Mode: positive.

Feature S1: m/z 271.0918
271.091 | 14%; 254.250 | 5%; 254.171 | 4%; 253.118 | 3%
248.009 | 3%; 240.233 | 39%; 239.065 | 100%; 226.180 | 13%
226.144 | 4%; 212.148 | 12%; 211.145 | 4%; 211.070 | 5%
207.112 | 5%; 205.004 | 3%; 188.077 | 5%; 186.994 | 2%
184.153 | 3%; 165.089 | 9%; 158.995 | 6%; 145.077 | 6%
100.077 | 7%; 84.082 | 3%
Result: Precursor loses CH4O to 239.065. Small ions: 145.077 C9H9N2+, 100.077 C5H10NO+. Retention 1.4 min.

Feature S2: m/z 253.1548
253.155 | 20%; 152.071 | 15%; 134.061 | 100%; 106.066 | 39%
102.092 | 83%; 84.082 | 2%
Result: Ranked ion formulas (unconfirmed): C13H21N2O3+ (score 0.81, explains 83%). Top candidate: [M+H]+ of C13H20N2O3. If C13H21N2O3+: fragments: 152.071 C8H10NO2+, 134.061 C8H8NO+, 106.066 C7H8N+, 102.092 C5H12NO+. Retention 1.4 min.

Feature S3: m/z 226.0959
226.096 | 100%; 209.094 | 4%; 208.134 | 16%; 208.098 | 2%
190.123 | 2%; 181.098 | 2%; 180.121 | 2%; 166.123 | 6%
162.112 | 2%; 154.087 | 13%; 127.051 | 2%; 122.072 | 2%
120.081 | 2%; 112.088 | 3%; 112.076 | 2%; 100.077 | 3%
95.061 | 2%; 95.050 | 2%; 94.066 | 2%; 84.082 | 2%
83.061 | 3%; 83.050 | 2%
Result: Composition C11H13N3NaO+; not identified further. Another ion of the same compound would help confirm this. Retention 1.5 min.

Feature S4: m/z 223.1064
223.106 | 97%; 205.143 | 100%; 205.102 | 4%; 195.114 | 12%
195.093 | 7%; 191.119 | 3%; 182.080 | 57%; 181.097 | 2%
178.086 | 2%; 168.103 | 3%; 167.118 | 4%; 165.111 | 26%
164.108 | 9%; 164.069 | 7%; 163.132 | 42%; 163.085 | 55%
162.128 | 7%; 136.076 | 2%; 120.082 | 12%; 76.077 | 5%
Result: Composition C9H16N2NaO3+; not identified further. Another ion of the same compound would help confirm this. Retention 1.4 min.

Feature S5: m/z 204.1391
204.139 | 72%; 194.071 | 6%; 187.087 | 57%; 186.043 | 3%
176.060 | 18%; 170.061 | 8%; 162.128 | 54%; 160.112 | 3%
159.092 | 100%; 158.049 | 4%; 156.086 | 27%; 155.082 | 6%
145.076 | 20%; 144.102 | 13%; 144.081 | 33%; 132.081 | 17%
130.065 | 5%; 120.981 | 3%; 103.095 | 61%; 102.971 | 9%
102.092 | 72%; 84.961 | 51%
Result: Ion formula probably C13H18NO+. Some main peaks are unassigned, so the spectrum may be mixed. Retention 1.5 min.

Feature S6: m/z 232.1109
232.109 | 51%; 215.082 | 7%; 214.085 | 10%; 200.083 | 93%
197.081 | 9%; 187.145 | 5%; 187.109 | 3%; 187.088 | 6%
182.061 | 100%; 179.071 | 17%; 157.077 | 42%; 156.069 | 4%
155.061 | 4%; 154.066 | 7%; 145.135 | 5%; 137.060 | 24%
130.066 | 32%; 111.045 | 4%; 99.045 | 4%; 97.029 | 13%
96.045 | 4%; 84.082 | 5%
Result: Small ions: 130.066 C9H8N+, 97.029 C5H5O2+. Possible markers: 130.066 (indole methylene). Retention 1.5 min.

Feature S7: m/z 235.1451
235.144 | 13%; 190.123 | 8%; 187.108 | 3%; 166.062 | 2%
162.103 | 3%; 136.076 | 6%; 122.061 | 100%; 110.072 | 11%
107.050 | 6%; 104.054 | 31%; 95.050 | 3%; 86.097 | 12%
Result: Ion formula probably C13H19N2O2+. Retention 1.5 min.
Peak assignments: 235.144 precursor; 190.123 C12H16NO+ loss of CH3NO; 136.076 C8H10NO+ loss of C5H9NO; 122.061 C7H8NO+; 107.050 C7H7O+; 86.097 C5H12N+

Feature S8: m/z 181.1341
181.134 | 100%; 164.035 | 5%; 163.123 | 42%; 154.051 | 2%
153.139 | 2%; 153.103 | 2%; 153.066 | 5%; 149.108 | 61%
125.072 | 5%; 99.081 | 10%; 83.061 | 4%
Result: Composition C10H17N2O+; not identified further. A better scan would help confirm this. Retention 1.5 min.
Peak assignments: 181.134 precursor; 163.123 C10H15N2+ loss of H2O; 149.108 C9H13N2+ loss of CH4O; 125.072 C6H9N2O+ loss of C4H8; 99.081 C6H11O+ loss of C4H6N2; 83.061 C4H7N2+ loss of C6H10O

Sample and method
The study covers: Epicoccum, Bacillus
Mass spectrometer: Q Exactive
Preparation in this study: Crude extracts of 1 L cultures grown for 1 week; analysed on a Q Exactive mass spectrometer.
Run details: material: crude extract of culture; time: 1 week
Project: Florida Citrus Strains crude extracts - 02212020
Keywords: citrus
